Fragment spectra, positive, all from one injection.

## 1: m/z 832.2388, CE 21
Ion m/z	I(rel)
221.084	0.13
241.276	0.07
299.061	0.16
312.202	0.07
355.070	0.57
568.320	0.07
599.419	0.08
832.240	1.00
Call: Reads as siloxane background ion. A better scan would help confirm this. Confidence 0.93. RT 19.0 min.

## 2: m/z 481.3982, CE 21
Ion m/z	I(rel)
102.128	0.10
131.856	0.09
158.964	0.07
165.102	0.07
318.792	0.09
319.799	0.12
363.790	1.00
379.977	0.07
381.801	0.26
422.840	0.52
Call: Best ion formula, uncertain: C28H53N2O4+. This ion alone may not settle the call. Some main peaks are unassigned, so the spectrum may be mixed. RT 18.9 min.

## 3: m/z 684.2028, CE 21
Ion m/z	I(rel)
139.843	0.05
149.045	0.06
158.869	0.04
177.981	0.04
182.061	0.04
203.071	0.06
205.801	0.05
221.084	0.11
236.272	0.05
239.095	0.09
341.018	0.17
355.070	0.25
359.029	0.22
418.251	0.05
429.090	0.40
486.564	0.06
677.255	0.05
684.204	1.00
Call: Reads as siloxane background ion. Confidence 0.95. RT 19.0 min.

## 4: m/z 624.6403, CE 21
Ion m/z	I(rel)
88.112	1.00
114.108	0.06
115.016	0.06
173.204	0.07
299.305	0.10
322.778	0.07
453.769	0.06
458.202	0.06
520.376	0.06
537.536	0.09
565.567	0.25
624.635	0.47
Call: Mass differences fit C3H9N to 565.567. Candidate ion formulas, none certain: C39H82N3O2+ 0.29. RT 19.0 min.

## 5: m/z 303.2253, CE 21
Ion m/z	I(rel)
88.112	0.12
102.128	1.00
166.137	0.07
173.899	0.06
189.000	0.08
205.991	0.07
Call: Unknown. RT 19.0 min.

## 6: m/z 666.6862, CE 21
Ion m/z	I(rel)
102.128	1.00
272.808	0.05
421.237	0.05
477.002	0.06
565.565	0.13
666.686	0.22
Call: Candidate ion formulas, none certain: C42H88N3O2+ 0.15. RT 19.0 min.

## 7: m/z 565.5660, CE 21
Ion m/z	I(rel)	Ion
194.037	0.02
200.875	0.03
253.844	0.03
281.296	0.17	C18H37N2+
282.279	0.23	C18H36NO+
299.306	0.19	C18H39N2O+
309.326	0.15	C20H41N2+
310.311	0.22	C20H40NO+
327.337	0.22	C20H43N2O+
409.690	0.03
565.566	1.00	C36H73N2O2+ (precursor)
Call: Likely N-[2-(hexadecanoylamino)ethyl]octadecanamide, CCCCCCCCCCCCCCCCCC(=O)NCCNC(=O)CCCCCCCCCCCCCCC or a close isomer (C36H72N2O2, [M+H]+). Confidence 0.72. RT 19.0 min.
Candidates for C36H72N2O2 [M+H]+, with the chance of each: N-[2-(hexadecanoylamino)ethyl]octadecanamide, CCCCCCCCCCCCCCCCCC(=O)NCCNC(=O)CCCCCCCCCCCCCCC, p=72%; something else, p=28%

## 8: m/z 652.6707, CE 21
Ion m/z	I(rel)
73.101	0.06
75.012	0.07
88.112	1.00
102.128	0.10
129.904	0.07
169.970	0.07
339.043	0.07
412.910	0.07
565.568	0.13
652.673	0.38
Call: Candidate ion formulas, none certain: C41H86N3O2+ 0.30. RT 19.0 min.

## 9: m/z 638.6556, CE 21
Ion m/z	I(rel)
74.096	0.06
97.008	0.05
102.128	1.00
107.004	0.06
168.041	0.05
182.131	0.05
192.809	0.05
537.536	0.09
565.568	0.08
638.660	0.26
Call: Candidate ion formulas, none certain: C40H84N3O2+ 0.15. RT 19.0 min.

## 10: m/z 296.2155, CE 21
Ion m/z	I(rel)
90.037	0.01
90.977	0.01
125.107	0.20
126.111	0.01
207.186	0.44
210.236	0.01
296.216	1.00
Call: Candidate ion formulas, none certain: C16H30N3S+ 0.81. The first would be C16H29N3S as [M+H]+. Assuming C16H30N3S+: fragments: 207.186 C13H23N2+, 125.107 C7H13N2+. RT 18.9 min.

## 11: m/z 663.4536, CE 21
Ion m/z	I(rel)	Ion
336.301	0.01
401.861	0.01
439.202	0.06	C26H32O4P+
495.266	0.51	C30H40O4P+
496.270	0.02
551.328	0.63	C34H48O4P+
552.331	0.02
583.796	0.01
607.390	0.47	C38H56O4P+ (loss of C4H8)
608.395	0.03
609.771	0.01
663.453	1.00	C42H64O4P+ (precursor)
Call: [M+H]+ of C42H63O4P, probably Tris(2,4-di-tert-butylphenyl)phosphate, CC(C)(C)c1ccc(OP(=O)(Oc2ccc(C(C)(C)C)cc2C(C)(C)C)Oc2ccc(C(C)(C)C)cc2C(C)(C)C)c(C(C)(C)C)c1. Likely class: Organic phosphoric acids and derivatives. Confidence 0.81. RT 19.0 min.
Candidates for C42H63O4P [M+H]+, with the chance of each: Tris(2,4-di-tert-butylphenyl)phosphate, CC(C)(C)c1ccc(OP(=O)(Oc2ccc(C(C)(C)C)cc2C(C)(C)C)Oc2ccc(C(C)(C)C)cc2C(C)(C)C)c(C(C)(C)C)c1, p=81%; something else, p=19%

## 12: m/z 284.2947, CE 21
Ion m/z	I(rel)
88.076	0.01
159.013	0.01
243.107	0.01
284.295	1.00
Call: Best ion formula, uncertain: C18H38NO+. Possibly formed in the source. RT 19.0 min.

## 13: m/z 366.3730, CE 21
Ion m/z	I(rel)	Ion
67.880	0.01
76.044	0.01
167.798	0.01
222.870	0.01
284.295	0.08	C18H38NO+ (loss of C6H10)
304.094	0.01
366.373	1.00	C24H48NO+ (precursor)
Call: Best ion formula, uncertain: C24H48NO+. Confidence 0.69. RT 19.0 min.
Candidates for C24H47NO [M+H]+, with the chance of each: N-cyclohexyloctadecanamide, CCCCCCCCCCCCCCCCCC(=O)NC1CCCCC1, p=12%; something else, p=88%

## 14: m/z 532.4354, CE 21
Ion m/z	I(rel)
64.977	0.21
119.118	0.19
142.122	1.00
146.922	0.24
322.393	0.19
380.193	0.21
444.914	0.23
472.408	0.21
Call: Candidate ion formulas, none certain: C33H58NO4+ 0.11. The spectrum may be mixed. RT 19.0 min.

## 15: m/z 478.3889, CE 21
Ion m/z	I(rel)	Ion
71.085	0.04	C5H11+
88.112	1.00	C5H14N+
278.208	0.02
280.086	0.02
414.098	0.03
471.166	0.03
478.389	0.06	C29H52NO4+ (precursor)
Call: Best ion formula, uncertain: C29H52NO4+. Likely class: Steroids and steroid derivatives. Confidence 0.74. RT 19.0 min.

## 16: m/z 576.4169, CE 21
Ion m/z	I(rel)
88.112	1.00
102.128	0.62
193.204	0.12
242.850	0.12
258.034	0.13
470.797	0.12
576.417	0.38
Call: Candidate ion formulas, none certain: C34H59NO4P+ 0.09. RT 18.9 min.

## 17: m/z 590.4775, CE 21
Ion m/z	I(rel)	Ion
102.128	1.00	C6H16N+
145.022	0.14
193.966	0.13
386.307	0.14
468.506	0.14
Call: Best ion formula, uncertain: C36H64NO5+. Confidence 0.62. The spectrum may be mixed. RT 19.0 min.

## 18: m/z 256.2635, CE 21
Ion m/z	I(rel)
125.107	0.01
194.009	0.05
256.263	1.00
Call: Ion formula C16H34NO+; adduct and structure open. Possibly formed in the source. The spectrum may be mixed. RT 19.0 min.

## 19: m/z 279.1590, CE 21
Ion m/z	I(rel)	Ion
57.070	0.06	C4H9+
71.086	0.09	C5H11+
149.023	1.00	C8H5O3+
150.027	0.01
167.034	0.34	C8H7O4+
191.070	0.02
209.081	0.02
279.159	0.05	C16H23O4+ (precursor)
Call: Tentatively MEHP, CCCCC(CC)COC(=O)c1ccccc1C(=O)O (C16H22O4, [M+H]+). Likely class: Benzene and substituted derivatives. Confidence 0.67. RT 18.9 min.
Candidates for C16H22O4 [M+H]+, with the chance of each: MEHP, CCCCC(CC)COC(=O)c1ccccc1C(=O)O, p=67%; Octyl hydrogen phthalate, CCCCCCCCOC(=O)c1ccccc1C(=O)O, p=4%; something else, p=29%

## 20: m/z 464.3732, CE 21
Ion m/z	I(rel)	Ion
57.070	0.02
74.096	1.00	C4H12N+
391.284	0.03
464.373	0.09	C28H50NO4+ (precursor)
Call: Best ion formula, uncertain: C28H50NO4+. Confidence 0.71. RT 18.9 min.

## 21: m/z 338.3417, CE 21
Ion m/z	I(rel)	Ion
95.085	0.01	C7H11+
111.117	0.01	C8H15+
256.263	0.08	C16H34NO+ (loss of C6H10)
303.305	0.01	C22H39+ (loss of H2O + NH3)
321.315	0.01	C22H41O+ (loss of NH3)
338.342	1.00	C22H44NO+ (precursor)
Call: Ion C22H44NO+, likely [M+H]+ of C22H43NO; structure open. Confidence 0.89. RT 18.9 min.

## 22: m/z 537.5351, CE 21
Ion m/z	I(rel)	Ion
63.901	0.03
88.006	0.03
183.001	0.03
207.017	0.03
281.295	0.33	C18H37N2+
282.279	0.48	C18H36NO+
299.306	0.43	C18H39N2O+
326.212	0.03
483.548	0.03
537.535	1.00	C34H69N2O2+ (precursor)
Call: Likely N-[2-(hexadecanoylamino)ethyl]hexadecanamide, CCCCCCCCCCCCCCCC(=O)NCCNC(=O)CCCCCCCCCCCCCCC or a close isomer (C34H68N2O2, [M+H]+). Likely class: Fatty Acyls. Confidence 0.71. RT 19.0 min.
Candidates for C34H68N2O2 [M+H]+, with the chance of each: N-[2-(hexadecanoylamino)ethyl]hexadecanamide, CCCCCCCCCCCCCCCC(=O)NCCNC(=O)CCCCCCCCCCCCCCC, p=71%; 2-hexyl-N-[2-(2-hexyldecanoylamino)ethyl]decanamide, CCCCCCCCC(CCCCCC)C(=O)NCCNC(=O)C(CCCCCC)CCCCCCCC, p=4%; something else, p=25%

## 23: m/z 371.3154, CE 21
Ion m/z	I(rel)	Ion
96.017	0.17
111.044	0.62	C6H7O2+
116.006	0.15
129.055	1.00	C6H9O3+
147.065	0.57	C6H11O4+
161.093	0.17
259.190	0.20	C14H27O4+ (piece *OC(=O)CCCCC(=O)OCC(CC)CCCC)
285.009	0.17
355.070	0.40
371.317	0.37	C22H43O4+ (precursor)
Call: [M+H]+ of C22H42O4, probably Di(2-ethylhexyl) adipate, CCCCC(CC)COC(=O)CCCCC(=O)OCC(CC)CCCC. Likely class: Fatty Acyls. Confidence 0.72. RT 19.0 min.
Candidates for C22H42O4 [M+H]+, with the chance of each: Di(2-ethylhexyl) adipate, CCCCC(CC)COC(=O)CCCCC(=O)OCC(CC)CCCC, p=72%; Dioctyl adipate, CCCCCCCCOC(=O)CCCCC(=O)OCCCCCCCC, p=7%; something else, p=21%

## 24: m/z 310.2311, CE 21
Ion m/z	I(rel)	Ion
75.972	0.01
104.053	0.01
125.107	0.25	C7H13N2+
207.186	0.48	C13H23N2+
310.231	1.00	C17H32N3S+ (precursor)
Call: Tentatively N,N'-dicyclohexylthiomorpholine-4-carboximidamide, C1CCC(N=C(NC2CCCCC2)N2CCSCC2)CC1 (C17H31N3S, [M+H]+). Confidence 0.57. RT 19.0 min.
Candidates for C17H31N3S [M+H]+, with the chance of each: N,N'-dicyclohexylthiomorpholine-4-carboximidamide, C1CCC(N=C(NC2CCCCC2)N2CCSCC2)CC1, p=57%; something else, p=43%

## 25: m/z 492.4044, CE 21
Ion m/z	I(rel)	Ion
83.987	0.01
85.101	0.05	C6H13+
88.089	0.01
102.128	1.00
115.067	0.01
168.980	0.01
182.096	0.02
265.711	0.01
311.904	0.01
401.694	0.01
492.407	0.08	C30H54NO4+ (precursor)
Call: Best ion formula, uncertain: C30H54NO4+. A better scan would help confirm this. Confidence 0.80. RT 18.9 min.

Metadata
Species: Homo sapiens; human cytomegalovirus
Instrument: Thermo Orbitrap Exploris 240
Run details: treatment: HCMV infection with vehicle (water); time: 72 hours post infection; material: cultured primary fibroblast cells; strain: primary human foreskin fibroblasts (HFF); method: positive mode, reversed phase C18; chromatography: Reversed phase; Phenomenex Kinetex C18 (100 x 2.1mm,2.6um)
Title: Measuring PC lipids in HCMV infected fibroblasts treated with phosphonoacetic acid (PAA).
